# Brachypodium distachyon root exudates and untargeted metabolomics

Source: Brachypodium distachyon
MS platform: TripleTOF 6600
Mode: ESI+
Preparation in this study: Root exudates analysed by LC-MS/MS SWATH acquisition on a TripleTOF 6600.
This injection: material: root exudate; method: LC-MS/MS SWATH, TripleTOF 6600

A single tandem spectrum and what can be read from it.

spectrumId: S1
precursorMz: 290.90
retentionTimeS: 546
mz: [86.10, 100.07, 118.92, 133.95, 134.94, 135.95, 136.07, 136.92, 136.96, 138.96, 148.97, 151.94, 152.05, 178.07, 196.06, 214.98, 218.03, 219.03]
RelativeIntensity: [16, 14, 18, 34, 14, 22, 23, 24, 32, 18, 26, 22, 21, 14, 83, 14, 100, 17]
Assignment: Likely inorganic or metal-containing ion. This scan alone may not settle the call.
